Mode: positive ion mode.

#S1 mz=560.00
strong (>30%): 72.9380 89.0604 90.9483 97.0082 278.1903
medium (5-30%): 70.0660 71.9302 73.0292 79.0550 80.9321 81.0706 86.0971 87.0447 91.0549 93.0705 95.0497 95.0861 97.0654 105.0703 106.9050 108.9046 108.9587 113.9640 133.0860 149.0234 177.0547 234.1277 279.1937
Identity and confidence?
Reads as inorganic or metal-containing ion. A better scan would help confirm this. Retention 1072 s.

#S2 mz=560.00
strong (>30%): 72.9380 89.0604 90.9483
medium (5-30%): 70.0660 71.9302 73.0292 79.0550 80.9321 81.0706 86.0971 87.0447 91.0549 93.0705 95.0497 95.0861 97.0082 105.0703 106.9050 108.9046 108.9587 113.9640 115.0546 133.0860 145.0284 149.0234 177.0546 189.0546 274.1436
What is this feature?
Reads as inorganic or metal-containing ion. A better scan would help confirm this. Retention 1060 s.

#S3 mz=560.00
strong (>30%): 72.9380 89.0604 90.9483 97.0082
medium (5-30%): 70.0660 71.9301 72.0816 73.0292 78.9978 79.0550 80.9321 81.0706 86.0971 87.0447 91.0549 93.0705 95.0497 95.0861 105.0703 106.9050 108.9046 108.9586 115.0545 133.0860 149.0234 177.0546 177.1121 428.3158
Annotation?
Reads as inorganic or metal-containing ion. A better scan would help confirm this. Retention 1064 s.

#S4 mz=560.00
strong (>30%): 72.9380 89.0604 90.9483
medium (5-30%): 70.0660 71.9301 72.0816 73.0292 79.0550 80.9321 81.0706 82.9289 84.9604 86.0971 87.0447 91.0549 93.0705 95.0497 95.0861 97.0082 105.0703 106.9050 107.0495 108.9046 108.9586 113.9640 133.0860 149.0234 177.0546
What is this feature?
Reads as inorganic or metal-containing ion. A better scan would help confirm this. Retention 1067 s.

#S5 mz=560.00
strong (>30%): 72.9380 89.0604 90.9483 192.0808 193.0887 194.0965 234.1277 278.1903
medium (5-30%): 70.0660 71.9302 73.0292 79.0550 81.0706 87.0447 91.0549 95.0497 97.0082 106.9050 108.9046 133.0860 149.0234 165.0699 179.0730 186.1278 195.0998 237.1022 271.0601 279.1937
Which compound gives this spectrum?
Reads as inorganic or metal-containing ion. A better scan would help confirm this. Retention 1081 s.

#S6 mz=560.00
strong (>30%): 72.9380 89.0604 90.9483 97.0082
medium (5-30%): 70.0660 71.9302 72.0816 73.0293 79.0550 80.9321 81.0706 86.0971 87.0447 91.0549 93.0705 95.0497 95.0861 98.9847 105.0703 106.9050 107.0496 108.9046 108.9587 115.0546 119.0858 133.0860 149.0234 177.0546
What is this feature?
Reads as inorganic or metal-containing ion. A better scan would help confirm this. Retention 1062 s.

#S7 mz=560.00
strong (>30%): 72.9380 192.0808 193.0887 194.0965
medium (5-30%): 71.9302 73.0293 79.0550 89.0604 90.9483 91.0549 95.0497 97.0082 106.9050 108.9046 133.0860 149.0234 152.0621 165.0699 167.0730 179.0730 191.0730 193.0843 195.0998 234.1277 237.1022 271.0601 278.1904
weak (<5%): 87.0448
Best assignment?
Reads as inorganic or metal-containing ion. A better scan would help confirm this. Retention 1082 s.

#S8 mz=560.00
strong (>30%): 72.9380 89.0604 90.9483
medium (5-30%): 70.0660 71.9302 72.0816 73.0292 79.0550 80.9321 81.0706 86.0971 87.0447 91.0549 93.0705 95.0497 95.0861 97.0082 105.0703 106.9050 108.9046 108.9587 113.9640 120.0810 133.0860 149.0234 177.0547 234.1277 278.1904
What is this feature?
Reads as inorganic or metal-containing ion. A better scan would help confirm this. Retention 1069 s.

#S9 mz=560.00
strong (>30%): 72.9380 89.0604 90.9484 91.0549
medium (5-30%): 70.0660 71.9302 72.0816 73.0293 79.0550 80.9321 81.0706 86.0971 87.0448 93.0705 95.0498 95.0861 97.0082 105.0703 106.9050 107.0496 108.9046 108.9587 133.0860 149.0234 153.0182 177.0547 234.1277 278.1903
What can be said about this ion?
Reads as inorganic or metal-containing ion. A better scan would help confirm this. Retention 1071 s.

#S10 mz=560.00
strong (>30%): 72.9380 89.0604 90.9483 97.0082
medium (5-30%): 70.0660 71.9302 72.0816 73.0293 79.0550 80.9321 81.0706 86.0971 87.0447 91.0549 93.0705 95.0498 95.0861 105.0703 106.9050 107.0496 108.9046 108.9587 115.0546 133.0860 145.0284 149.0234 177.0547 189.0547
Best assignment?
Reads as inorganic or metal-containing ion. A better scan would help confirm this. Retention 1061 s.

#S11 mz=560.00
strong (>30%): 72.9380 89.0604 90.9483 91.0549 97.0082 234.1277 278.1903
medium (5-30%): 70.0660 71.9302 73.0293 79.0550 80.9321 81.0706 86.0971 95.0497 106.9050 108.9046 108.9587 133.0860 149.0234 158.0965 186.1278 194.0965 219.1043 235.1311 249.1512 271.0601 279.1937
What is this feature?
Reads as inorganic or metal-containing ion. A better scan would help confirm this. Retention 1080 s.

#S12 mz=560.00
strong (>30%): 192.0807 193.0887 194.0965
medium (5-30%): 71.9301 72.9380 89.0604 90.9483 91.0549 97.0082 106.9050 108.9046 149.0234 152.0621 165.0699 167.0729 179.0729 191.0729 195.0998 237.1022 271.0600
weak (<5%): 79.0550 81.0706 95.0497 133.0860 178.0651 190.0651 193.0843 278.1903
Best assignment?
Reads as inorganic or metal-containing ion. A better scan would help confirm this. Retention 1083 s.

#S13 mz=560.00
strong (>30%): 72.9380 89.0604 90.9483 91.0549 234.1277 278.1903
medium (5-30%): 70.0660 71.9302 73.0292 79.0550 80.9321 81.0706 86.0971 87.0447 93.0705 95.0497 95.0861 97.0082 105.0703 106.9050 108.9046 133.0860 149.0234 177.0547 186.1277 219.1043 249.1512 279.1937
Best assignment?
Reads as inorganic or metal-containing ion. A better scan would help confirm this. Retention 1075 s.

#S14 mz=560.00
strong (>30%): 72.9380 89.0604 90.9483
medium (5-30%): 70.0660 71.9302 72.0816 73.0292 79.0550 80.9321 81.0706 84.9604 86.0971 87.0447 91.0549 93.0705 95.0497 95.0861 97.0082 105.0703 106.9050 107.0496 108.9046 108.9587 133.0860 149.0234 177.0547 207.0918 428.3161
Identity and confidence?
Reads as inorganic or metal-containing ion. A better scan would help confirm this. Retention 1066 s.

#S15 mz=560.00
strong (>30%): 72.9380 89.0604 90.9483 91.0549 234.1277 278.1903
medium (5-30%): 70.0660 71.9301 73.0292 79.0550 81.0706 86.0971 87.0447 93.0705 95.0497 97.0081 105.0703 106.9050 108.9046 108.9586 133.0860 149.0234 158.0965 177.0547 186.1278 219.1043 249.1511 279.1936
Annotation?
Reads as inorganic or metal-containing ion. A better scan would help confirm this. Retention 1076 s.

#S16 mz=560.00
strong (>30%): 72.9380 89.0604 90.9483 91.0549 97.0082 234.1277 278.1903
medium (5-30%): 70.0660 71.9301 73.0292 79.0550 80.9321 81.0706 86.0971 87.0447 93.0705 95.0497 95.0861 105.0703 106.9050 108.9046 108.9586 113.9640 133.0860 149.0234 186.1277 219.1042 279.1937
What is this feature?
Reads as inorganic or metal-containing ion. A better scan would help confirm this. Retention 1073 s.

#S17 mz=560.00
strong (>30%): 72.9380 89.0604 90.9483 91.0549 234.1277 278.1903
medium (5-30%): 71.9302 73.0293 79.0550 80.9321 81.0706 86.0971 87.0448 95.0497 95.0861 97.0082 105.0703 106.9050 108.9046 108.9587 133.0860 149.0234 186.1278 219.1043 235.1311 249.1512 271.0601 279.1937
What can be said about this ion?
Reads as inorganic or metal-containing ion. A better scan would help confirm this. Retention 1078 s.

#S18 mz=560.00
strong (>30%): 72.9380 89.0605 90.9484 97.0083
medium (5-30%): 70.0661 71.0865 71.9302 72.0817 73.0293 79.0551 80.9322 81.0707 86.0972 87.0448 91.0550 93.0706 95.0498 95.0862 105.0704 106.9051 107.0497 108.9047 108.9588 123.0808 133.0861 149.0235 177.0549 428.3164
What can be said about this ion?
Reads as inorganic or metal-containing ion. A better scan would help confirm this. Retention 1065 s.

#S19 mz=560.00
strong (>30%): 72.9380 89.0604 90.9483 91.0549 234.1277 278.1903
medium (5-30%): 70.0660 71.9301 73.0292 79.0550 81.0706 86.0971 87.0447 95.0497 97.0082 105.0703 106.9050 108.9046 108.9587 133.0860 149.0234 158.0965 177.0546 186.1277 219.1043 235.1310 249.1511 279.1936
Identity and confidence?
Reads as inorganic or metal-containing ion. A better scan would help confirm this. Retention 1077 s.

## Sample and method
Mass spectrometer: Q Exactive
Sample: material: sewage sludge
Dataset: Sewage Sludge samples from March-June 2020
